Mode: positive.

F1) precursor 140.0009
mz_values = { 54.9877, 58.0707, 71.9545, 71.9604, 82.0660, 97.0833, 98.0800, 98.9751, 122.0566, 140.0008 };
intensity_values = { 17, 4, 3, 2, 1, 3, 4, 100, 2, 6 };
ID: Likely inorganic or metal-containing ion. Observed at 64 s.

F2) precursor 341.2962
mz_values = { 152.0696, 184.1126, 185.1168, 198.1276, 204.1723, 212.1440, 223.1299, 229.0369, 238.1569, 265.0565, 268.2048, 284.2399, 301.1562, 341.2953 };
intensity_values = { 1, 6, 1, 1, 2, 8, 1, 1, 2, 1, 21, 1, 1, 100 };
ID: Tentative formulas, best first: C23H37N2+, score 0.25. Observed at 68 s.

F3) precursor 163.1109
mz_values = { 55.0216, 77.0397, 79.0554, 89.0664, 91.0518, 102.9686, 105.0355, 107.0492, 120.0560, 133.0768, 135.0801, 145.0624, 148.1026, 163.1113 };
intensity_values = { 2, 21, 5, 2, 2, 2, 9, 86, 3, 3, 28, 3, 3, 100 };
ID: Composition C11H15O+; not identified further. This scan alone may not settle the call. Observed at 95 s.
Ranked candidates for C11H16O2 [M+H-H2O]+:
  1-(4-ethoxyphenyl)propan-1-ol, CCOc1ccc(C(O)CC)cc1: 0.15
  not listed: 0.85
Annotated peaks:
  m/z 163.1113 C11H15O+ (precursor)
  m/z 135.0801 C9H11O+ (C2H4 lost)
  m/z 107.0492 C7H7O+ (C4H8 lost)

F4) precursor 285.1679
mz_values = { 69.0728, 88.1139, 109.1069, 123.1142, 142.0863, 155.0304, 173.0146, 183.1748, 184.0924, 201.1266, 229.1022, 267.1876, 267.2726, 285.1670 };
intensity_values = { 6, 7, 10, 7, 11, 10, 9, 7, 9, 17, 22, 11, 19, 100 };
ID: Neutral losses: C6H10O5 to 123.1142. Observed at 136 s.

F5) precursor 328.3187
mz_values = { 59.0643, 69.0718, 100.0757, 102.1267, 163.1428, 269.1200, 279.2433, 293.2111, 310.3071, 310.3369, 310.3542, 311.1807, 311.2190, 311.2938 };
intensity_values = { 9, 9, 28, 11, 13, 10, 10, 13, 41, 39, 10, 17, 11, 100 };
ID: Neutral losses: H2O to 310.3071. By mass alone: 102.1267 C6H16N+. Observed at 147 s.

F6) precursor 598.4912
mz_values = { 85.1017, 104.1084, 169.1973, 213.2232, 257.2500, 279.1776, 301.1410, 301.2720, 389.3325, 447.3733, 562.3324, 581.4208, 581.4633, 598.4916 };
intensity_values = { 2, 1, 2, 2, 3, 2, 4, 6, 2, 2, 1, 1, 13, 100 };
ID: Neutral losses: NH3 to 581.4633. By mass alone: 85.1017 C6H13+. Observed at 148 s.

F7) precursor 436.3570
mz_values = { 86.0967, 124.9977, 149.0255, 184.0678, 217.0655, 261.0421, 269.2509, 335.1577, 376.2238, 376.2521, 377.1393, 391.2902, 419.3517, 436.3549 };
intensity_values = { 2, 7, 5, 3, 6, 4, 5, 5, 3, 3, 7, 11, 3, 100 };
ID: By mass alone: 86.0967 C5H12N+. Observed at 153 s.

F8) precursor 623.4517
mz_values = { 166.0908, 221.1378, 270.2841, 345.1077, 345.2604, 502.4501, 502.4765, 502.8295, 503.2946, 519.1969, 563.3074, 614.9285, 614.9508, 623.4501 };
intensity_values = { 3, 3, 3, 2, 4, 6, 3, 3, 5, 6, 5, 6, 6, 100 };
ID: Unassigned. Observed at 159 s.

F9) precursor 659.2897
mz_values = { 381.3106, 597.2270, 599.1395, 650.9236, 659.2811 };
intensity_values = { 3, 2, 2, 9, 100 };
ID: Best ion formula, uncertain: C33H50NaO8P2+. This ion alone may not settle the call. Observed at 164 s.

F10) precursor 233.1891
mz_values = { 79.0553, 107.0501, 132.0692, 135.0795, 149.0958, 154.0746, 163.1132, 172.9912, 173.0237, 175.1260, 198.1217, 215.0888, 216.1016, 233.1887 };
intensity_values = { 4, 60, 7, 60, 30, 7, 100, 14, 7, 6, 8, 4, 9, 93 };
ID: Composition C16H25O+; not identified further. This scan alone may not settle the call. Observed at 171 s.
Annotated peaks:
  m/z 233.1887 C16H25O+ (precursor)
  m/z 149.0958 C10H13O+ (C6H12 lost)
  m/z 135.0795 C9H11O+ (C7H14 lost)
  m/z 107.0501 C7H7O+

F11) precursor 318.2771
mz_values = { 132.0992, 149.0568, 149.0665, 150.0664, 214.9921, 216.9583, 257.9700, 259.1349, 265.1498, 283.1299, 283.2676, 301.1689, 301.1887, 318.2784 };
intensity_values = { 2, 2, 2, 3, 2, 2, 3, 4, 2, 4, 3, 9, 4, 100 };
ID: No annotation. Observed at 171 s.

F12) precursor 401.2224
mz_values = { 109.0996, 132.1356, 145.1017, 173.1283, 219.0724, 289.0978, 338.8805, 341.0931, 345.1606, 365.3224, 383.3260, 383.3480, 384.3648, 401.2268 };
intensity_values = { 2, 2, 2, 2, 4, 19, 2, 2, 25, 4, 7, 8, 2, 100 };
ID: Neutral losses: C4H8 to 345.1606. By mass alone: 145.1017 C11H13+. Observed at 226 s.

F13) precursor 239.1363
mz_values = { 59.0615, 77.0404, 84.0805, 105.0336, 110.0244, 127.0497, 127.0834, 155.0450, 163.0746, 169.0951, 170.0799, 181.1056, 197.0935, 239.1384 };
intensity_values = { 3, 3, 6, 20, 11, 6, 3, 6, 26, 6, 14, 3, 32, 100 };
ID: By mass alone: 84.0805 C5H10N+, 59.0615 C2H7N2+. Observed at 234 s.

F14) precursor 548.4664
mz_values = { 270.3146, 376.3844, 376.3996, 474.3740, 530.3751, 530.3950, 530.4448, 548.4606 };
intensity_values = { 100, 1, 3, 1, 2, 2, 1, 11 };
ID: Tentative formulas, best first: C34H62NO4+, score 0.48. Observed at 288 s.

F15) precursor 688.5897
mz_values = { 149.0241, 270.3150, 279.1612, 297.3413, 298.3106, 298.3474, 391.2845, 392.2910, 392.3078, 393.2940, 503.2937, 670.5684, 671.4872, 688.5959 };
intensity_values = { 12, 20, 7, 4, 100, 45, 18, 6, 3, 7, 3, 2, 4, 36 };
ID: Tentative formulas, best first: C43H78NO5+, score 0.52. If C43H78NO5+: main product ions: 391.2845 C24H39O4+, 298.3474 C20H44N+, 298.3106 C19H40NO+, 270.3150 C18H40N+, 149.0241 C8H5O3+. Observed at 292 s.

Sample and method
Sample origin: Mus musculus
Material: dorsal root ganglia
Strain: C57BL/6
Treatment: high-fat diet plus streptozotocin, diet reversed to control
Time: 24 weeks of age
Project: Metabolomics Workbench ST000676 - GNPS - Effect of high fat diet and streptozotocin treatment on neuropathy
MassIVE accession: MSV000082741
